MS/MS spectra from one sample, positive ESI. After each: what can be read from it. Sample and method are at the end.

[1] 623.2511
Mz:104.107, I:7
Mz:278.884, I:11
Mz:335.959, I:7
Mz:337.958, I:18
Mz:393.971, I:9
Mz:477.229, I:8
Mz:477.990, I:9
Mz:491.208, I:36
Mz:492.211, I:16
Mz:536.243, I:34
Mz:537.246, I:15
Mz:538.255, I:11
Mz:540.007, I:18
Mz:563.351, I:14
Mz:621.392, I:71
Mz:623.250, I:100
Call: Precursor loses C5H8O4 to 491.208. Fragments with one fitting formula: 104.107 C5H14NO+. tR 14.3 min.

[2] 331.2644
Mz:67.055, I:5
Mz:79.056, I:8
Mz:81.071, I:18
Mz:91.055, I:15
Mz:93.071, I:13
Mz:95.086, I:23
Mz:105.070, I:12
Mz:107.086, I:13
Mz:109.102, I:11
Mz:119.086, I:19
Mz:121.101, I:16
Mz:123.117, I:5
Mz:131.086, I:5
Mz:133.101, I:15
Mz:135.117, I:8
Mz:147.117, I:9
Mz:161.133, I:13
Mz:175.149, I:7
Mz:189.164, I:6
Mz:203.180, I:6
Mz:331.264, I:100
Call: Tentatively the lipid FA 22:4;O (C22H36O3, [M+H-H2O]+). tR 14.6 min.
Fragment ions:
331.264 C22H35O2+ (precursor)
203.180 C15H23+
189.164 C14H21+
175.149 C13H19+
161.133 C12H17+
147.117 C11H15+
135.117 C10H15+
133.101 C10H13+
131.086 C10H11+
123.117 C9H15+
121.101 C9H13+
119.086 C9H11+
109.102 C8H13+
107.086 C8H11+
105.070 C8H9+
95.086 C7H11+
93.071 C7H9+
91.055 C7H7+
81.071 C6H9+
67.055 C5H7+

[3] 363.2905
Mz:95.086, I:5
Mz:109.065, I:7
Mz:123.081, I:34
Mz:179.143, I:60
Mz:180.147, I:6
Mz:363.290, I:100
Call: Ion formula probably C23H39O3+. tR 14.7 min.
Fragment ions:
363.290 C23H39O3+ (precursor)
179.143 C12H19O+
123.081 C8H11O+
109.065 C7H9O+
95.086 C7H11+

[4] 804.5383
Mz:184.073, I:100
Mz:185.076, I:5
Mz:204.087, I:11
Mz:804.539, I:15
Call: [M+H]+ of C42H78NO11P; a weak lead is CCCCC=CCCCCCCCC(=O)OC(COC(=O)CCCCCCC1C(O)CC(O)C1C=CC(O)CCCCC)COP(=O)([O-])OCC[N+](C)(C)C or something close to it. tR 15.3 min.
Fragment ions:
804.539 C42H79NO11P+ (precursor)
204.087 C8H14NO5+
184.073 C5H15NO4P+

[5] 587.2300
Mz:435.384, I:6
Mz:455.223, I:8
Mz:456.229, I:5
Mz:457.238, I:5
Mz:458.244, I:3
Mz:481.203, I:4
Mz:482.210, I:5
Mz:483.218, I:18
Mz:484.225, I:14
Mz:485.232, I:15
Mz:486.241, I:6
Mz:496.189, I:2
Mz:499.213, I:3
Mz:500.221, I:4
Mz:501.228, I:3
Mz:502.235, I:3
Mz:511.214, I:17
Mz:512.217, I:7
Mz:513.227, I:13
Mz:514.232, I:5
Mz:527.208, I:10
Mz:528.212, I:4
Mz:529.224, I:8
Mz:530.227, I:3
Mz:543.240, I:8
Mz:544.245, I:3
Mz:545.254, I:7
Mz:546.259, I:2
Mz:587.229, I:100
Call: Precursor loses CO2 to 543.240, C2H4O2 to 527.208. tR 15.3 min.

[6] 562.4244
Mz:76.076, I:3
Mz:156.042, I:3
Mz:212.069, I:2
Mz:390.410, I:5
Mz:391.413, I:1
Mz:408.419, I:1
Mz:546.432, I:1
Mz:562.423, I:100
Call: Tentatively the lipid LPE O-25:2 (C30H60NO6P, [M+H]+). tR 15.8 min.
Fragment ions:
562.423 C30H61NO6P+ (precursor)
408.419 C27H54NO+
390.410 C27H52N+
212.069 C6H15NO5P+
156.042 C3H11NO4P+
76.076 C3H10NO+

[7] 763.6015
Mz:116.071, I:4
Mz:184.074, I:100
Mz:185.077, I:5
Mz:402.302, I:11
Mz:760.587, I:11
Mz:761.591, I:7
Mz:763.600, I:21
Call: Tentatively the lipid PC 34:0 (C42H84NO8P, [M+H]+). What was isolated is the M+1 isotope of that ion. tR 16.7 min.

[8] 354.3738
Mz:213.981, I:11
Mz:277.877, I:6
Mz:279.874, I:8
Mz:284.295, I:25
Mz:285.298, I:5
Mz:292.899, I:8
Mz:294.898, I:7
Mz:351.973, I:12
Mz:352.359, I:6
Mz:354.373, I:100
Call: Ion C23H48NO+, likely [M+H]+ of C23H47NO; structure open. tR 17.5 min.

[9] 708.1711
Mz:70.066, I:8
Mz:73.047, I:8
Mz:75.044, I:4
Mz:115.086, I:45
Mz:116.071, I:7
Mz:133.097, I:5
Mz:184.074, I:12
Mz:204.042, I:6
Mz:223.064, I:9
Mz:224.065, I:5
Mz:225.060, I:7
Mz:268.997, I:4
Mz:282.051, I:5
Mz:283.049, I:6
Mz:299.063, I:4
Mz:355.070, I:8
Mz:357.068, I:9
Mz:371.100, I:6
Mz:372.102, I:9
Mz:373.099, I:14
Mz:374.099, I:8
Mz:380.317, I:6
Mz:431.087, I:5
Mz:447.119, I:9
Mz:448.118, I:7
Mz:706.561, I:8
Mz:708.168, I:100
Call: Fragments with one fitting formula: 133.097 C5H13N2O2+, 116.071 C5H10NO2+, 115.086 C5H11N2O+, 75.044 C3H7O2+, 70.066 C4H8N+. Often a marker: 70.066 (proline immonium); isomers are possible. tR 17.6 min.

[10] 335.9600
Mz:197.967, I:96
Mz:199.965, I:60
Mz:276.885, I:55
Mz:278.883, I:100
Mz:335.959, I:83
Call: Reads as inorganic or metal-containing ion. tR 17.9 min.

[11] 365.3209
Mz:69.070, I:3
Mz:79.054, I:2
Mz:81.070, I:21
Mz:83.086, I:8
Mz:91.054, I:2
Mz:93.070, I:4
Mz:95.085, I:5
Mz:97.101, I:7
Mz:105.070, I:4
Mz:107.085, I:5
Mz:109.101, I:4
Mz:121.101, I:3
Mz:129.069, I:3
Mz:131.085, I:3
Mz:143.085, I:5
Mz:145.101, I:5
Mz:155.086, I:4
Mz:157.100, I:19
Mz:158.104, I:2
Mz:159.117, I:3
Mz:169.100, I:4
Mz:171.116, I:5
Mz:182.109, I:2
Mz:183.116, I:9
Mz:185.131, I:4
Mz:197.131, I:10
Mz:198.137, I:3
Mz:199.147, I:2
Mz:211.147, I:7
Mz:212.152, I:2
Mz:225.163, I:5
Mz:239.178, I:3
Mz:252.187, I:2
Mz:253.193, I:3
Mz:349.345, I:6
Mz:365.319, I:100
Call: Fragments with one fitting formula: 159.117 C12H15+, 155.086 C12H11+, 145.101 C11H13+, 143.085 C11H11+, 129.069 C10H9+, 109.101 C8H13+, 105.070 C8H9+, 97.101 C7H13+, 95.085 C7H11+, 93.070 C7H9+, 91.054 C7H7+, 83.086 C6H11+, 81.070 C6H9+, 79.054 C6H7+, 69.070 C5H9+. tR 18.0 min.

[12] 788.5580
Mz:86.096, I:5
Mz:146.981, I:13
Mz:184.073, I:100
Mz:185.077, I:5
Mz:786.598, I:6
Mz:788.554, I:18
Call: Ion formula probably C44H80NNaO7P+. Class: Glycerophospholipids. A better scan would help confirm this. tR 25.0 min.
Fragment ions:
788.554 C44H80NNaO7P+ (precursor)
146.981 C2H5NaO4P+
86.096 C5H12N+

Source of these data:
Organism: Verongula (sponge)
Preparation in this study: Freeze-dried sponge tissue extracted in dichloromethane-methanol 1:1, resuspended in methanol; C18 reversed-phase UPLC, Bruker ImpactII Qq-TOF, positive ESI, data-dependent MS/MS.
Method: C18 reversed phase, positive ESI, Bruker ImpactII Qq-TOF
Material: frozen sponge tissue
Extract: dichloromethane-methanol (1:1)
Dataset: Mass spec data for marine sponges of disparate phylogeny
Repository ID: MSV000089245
